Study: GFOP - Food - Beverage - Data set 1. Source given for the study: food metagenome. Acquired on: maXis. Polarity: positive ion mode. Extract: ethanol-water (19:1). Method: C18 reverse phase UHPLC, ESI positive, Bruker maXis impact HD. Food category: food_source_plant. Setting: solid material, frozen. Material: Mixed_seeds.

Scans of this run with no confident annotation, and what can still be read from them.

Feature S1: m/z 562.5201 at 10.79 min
strong: 282.2789 [C18H36NO+], 544.5093 [C36H66NO2+ (loss of H2O)], 545.5109
medium: 109.1012 [C8H13+], 264.2679 [C18H34N+], 266.2858, 283.2817, 284.2938 [C18H38NO+], 285.2992, 300.2907 [C18H38NO2+], 310.3073, 526.4977 [C36H64NO+ (loss of 2 H2O)], 527.5002, 546.5146, 562.5136 [precursor]
weak: 121.1017 [C9H13+], 135.1157, 263.2403
ID: A weak lead: Cer 36:3;O2, C36H67NO3, [M+H]+.

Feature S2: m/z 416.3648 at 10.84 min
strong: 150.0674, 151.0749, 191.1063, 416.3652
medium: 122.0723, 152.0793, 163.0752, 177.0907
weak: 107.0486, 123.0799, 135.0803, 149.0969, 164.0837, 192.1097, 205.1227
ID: Candidate ion formulas, none certain: C24H51NO2P+ 0.12.

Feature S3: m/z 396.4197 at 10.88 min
strong: 396.4205 [precursor]
medium: 144.1373 [C8H18NO+]
weak: 145.1428, 284.2972
ID: Tentative composition C26H54NO+.
Chance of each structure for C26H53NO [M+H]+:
  N-octadecyloctanamide, CCCCCCCCCCCCCCCCCCNC(=O)CCCCCCC: 6%
  16-methyl-N-octylheptadecanamide, CCCCCCCCNC(=O)CCCCCCCCCCCCCCC(C)C: 4%
  something else: 90%

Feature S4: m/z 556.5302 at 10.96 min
strong: 264.2679 [C18H34N+], 282.2798 [C18H36NO+], 300.2891 [C18H38NO2+], 318.3015 [C18H40NO3+], 538.5198 [C34H68NO3+ (loss of H2O)], 539.5212
medium: 252.2689 [C17H34N+], 256.2648, 265.2555, 280.2639 [C18H34NO+], 283.2802, 301.2939, 319.3044, 520.5107 [C34H66NO2+ (loss of 2 H2O)], 521.5084, 540.5218, 556.5258 [precursor]
weak: 135.1165
ID: Probably Cer 34:0;O3, C34H69NO4, as [M+H]+.

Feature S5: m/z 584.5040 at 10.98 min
strong: 304.2629 [C20H34NO+], 306.2794 [C20H36NO+]
medium: 305.2654, 307.2810, 324.2903 [C20H38NO2+]
weak: 308.2846, 322.2762, 325.2932
ID: Ion C38H66NO3+, likely [M+H]+ of C38H65NO3; structure open. Likely class: Fatty Acyls.
Chance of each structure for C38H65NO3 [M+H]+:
  CCC=CCC=CCC=CCCCCCCCC(=O)NCCOC(=O)CCCCCCCC=CCC=CCCCCC (in silico): 11%
  something else: 89%

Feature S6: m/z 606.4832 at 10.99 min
strong: 606.4846 [precursor]
weak: 301.2212, 308.2940 [C20H38NO+], 322.2751 [C20H36NO2+], 328.2607 [C20H35NNaO+], 339.2897 [C21H39O3+], 603.4968, 604.4606
ID: Ion C38H65NNaO3+, likely [M+Na]+ of C38H65NO3; structure open. Another ion of the same compound would help confirm this.

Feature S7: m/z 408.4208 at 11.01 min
strong: 408.4205 [precursor]
medium: 156.1380 [C9H18NO+]
weak: 72.0449 [C3H6NO+], 128.1412, 141.0546, 324.3243 [C21H42NO+ (loss of C6H12)]
ID: Ion C27H54NO+, likely [M+H]+ of C27H53NO; structure open. This scan alone may not settle the call.

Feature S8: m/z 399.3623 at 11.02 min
strong: 97.0650 [C6H9O+], 109.0644 [C7H9O+], 399.3622 [precursor]
medium: 83.0506, 98.0692, 109.1012 [C8H13+], 110.0688, 123.0820, 133.1004 [C10H13+], 147.1164 [C11H15+], 151.1461, 161.1313, 173.1340, 177.1243, 215.1817, 227.1801 [C17H23+], 381.3559
weak: 145.1024
ID: Ion C28H47O+, likely [M+H]+ of C28H46O; structure open. Likely class: Steroids and steroid derivatives. This scan alone may not settle the call.
Chance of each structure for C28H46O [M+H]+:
  campest-4-en-3-one, CC(C)C(C)CCC(C)C1CCC2C3CCC4=CC(=O)CCC4(C)C3CCC12C: 43%
  CCC(C)CCCC(C)C1CCC2C3CCC4=CC(=O)CCC4(C)C3CCC12C: 9%
  CCC(CCCC1CCC2C3CCC4=CC(=O)CCC4(C)C3CCC12C)C(C)C: 4%
  CC(C)CCCC(C)C1CCC2C3C(C)CC4=CC(=O)CCC4(C)C3CCC12C: 4%
  CC(C)CCCC(C)C1CCC2C3CC(C)C4=CC(=O)CCC4(C)C3CCC12C: 4%
  something else: 36%

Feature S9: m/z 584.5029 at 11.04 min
strong: 264.2693 [C18H34N+], 265.2531 [C18H33O+], 282.2802 [C18H36NO+], 300.2890 [C18H38NO2+], 301.2126, 304.2611, 306.2783 [C20H36NO+], 318.3010 [C18H40NO3+], 564.5365, 565.5378
medium: 283.2774, 301.2963, 305.2670, 307.2779, 324.2885 [C20H38NO2+], 546.5234, 558.0171, 582.5536
ID: Tentative composition C38H66NO3+.

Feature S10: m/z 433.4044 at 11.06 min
strong: 433.4041 [precursor]
medium: 111.0439 [C6H7O2+], 165.0910 [C10H13O2+]
weak: 71.0857 [C5H11+], 85.1014 [C6H13+], 112.0485, 124.0521, 164.0844, 166.0928, 430.3819, 431.3845
ID: [M+H]+ of C29H52O2; probably 5-Tricosyl-1,3-benzenediol, CCCCCCCCCCCCCCCCCCCCCCCc1cc(O)cc(O)c1 or a near isomer. Likely class: Phenols.
Chance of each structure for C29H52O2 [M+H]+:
  5-Tricosyl-1,3-benzenediol, CCCCCCCCCCCCCCCCCCCCCCCc1cc(O)cc(O)c1: 73%
  something else: 27%

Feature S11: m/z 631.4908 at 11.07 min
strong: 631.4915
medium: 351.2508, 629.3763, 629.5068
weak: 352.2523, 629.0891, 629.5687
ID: The ion is C37H68NaO6+. This scan alone may not settle the call.

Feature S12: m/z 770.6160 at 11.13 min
strong: 262.2524 [C18H32N+], 313.2752 [C22H35N+•], 337.2741 [C21H37O3+], 572.5435, 575.5042 [C37H67O4+]
medium: 184.0728 [C9H12O4+•], 245.2245, 250.2558, 263.2559, 280.2640 [C18H34NO+], 314.2764, 338.2778, 573.5424 [C35H73O5+], 574.5477 [C42H70+•], 576.5044, 590.5510 [C38H72NO3+], 591.5552, 631.5673 [C41H75O4+]
ID: Ion C44H84NO9+, likely [M+H]+ of C44H83NO9; structure open. Likely class: Sphingolipids.

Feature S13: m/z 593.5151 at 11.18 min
strong: 313.2741 [C19H37O3+], 337.2735 [C21H37O3+], 575.5036 [C37H67O4+ (loss of H2O)]
medium: 109.0994, 121.1002 [C9H13+], 133.0991, 239.2359 [C16H31O+], 245.2241, 263.2388, 314.2769, 338.2768, 576.5005
weak: 67.0539 [C5H7+], 95.0839, 149.1319 [C11H17+], 257.2480 [C16H33O2+], 280.2611, 339.2836
ID: Ion C37H69O5+, likely [M+H]+ of C37H68O5; structure open. Likely class: Glycerolipids. This scan alone may not settle the call.

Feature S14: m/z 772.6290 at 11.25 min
strong: 592.5671 [C38H74NO3+], 593.5698, 610.5771 [C38H76NO4+]
medium: 264.2680 [C18H34N+], 282.2795 [C18H36NO+], 328.3213 [C20H42NO2+], 574.5544 [C38H72NO2+], 594.5740, 611.5797
weak: 121.1006, 135.1181, 247.2407 [C18H31+], 283.2816, 300.2884, 329.3228, 575.5637, 612.5850
ID: Ion C44H86NO9+, likely [M+H]+ of C44H85NO9; structure open. Likely class: Sphingolipids.

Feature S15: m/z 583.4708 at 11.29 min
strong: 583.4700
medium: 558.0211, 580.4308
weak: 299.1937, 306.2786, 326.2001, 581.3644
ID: The ion is C36H64NaO4+. Another ion of the same compound would help confirm this.
